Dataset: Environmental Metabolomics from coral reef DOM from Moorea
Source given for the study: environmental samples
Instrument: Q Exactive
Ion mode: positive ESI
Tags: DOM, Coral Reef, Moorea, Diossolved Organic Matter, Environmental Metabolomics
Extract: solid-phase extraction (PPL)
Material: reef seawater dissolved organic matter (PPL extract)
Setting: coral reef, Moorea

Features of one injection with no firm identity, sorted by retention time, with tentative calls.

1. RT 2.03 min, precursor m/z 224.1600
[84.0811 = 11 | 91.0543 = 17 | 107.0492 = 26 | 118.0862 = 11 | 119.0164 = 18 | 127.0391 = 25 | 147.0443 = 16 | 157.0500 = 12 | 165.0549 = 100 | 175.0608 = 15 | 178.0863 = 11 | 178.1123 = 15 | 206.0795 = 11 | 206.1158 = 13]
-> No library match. No formula scored well. Fragments with one fitting formula: 118.0862 C5H12NO2+.

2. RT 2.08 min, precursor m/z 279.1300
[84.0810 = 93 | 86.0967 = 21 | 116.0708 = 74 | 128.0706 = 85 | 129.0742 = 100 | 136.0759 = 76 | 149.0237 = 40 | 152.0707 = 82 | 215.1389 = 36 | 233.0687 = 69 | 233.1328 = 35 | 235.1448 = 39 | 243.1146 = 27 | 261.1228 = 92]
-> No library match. No formula scored well. Fragments with one fitting formula: 152.0707 C8H10NO2+, 136.0759 C8H10NO+, 128.0706 C6H10NO2+, 116.0708 C5H10NO2+, 86.0967 C5H12N+, 84.0810 C5H10N+. Commonly read as 136.0759 (tyrosine immonium), 86.0967 (leucine or isoleucine immonium), 84.0810 (lysine or pipecolate immonium), though other structures fit.

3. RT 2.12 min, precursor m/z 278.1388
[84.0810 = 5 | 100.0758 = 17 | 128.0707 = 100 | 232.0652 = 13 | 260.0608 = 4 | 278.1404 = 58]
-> Composition C15H20NO4+; not identified further. This scan alone may not settle the call.
Peak formulas, by exact mass: 84.0810: C5H10N+; 100.0758: C5H10NO+; 128.0707: C6H10NO2+; 278.1404: precursor

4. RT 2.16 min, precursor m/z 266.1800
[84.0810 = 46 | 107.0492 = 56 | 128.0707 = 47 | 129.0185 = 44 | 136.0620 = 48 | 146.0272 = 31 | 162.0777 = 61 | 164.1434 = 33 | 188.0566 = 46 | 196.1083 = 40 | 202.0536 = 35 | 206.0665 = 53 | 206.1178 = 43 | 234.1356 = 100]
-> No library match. No formula scored well.

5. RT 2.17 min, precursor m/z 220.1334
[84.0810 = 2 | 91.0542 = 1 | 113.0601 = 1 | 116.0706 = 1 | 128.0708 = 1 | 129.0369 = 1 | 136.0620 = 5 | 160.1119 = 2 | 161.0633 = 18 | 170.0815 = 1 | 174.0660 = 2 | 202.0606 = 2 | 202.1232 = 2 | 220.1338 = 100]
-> Best ion formula, uncertain: C13H18NO2+.

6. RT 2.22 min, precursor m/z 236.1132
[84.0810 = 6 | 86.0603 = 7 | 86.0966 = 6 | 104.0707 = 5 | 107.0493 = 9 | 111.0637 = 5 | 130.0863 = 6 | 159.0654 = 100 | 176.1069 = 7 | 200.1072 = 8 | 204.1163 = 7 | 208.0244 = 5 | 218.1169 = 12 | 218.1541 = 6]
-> [M+NH4]+ of C9H14O6, probably triacetin, CC(=O)OCC(COC(C)=O)OC(C)=O.
Ranked candidates for C9H14O6 [M+NH4]+: triacetin, CC(=O)OCC(COC(C)=O)OC(C)=O: 0.76; 1,1-diacetyloxypropan-2-yl acetate, CC(=O)OC(C)C(OC(C)=O)OC(C)=O: 0.04; not listed: 0.20
Peak formulas, by exact mass: 107.0493: C7H7O+; 159.0654: C7H11O4+ (loss of C2H7NO2)

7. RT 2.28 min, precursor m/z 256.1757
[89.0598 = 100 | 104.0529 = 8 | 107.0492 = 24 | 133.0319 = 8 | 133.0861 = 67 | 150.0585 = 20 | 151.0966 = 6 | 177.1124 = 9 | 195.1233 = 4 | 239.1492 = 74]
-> [M+NH4]+ of C10H22O6, probably pentaethylene glycol, OCCOCCOCCOCCOCCO. Likely class: Organooxygen compounds.
Ranked candidates for C10H22O6 [M+NH4]+: pentaethylene glycol, OCCOCCOCCOCCOCCO: 0.89; not listed: 0.11
Peak formulas, by exact mass: 89.0598: C4H9O2+ (piece *CCOCCO); 107.0492: C7H7O+; 133.0861: C6H13O3+ (piece *CCOCCOCCO); 151.0966: C6H15O4+ (piece *OCCOCCOCCO); 177.1124: C8H17O4+ (piece *CCOCCOCCOCCO); 195.1233: C8H19O5+ (piece *OCCOCCOCCOCCO); 239.1492: C10H23O6+ (loss of NH3)

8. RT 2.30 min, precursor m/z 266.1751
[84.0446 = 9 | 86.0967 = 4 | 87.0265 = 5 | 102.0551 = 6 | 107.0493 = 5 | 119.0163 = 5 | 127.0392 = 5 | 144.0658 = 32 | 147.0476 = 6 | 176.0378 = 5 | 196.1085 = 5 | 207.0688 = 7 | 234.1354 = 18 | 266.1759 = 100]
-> Best ion formula, uncertain: C15H24NO3+.
Peak formulas, by exact mass: 84.0446: C4H6NO+; 86.0967: C5H12N+; 102.0551: C4H8NO2+; 107.0493: C7H7O+; 127.0392: C6H7O3+; 144.0658: C6H10NO3+; 266.1759: precursor
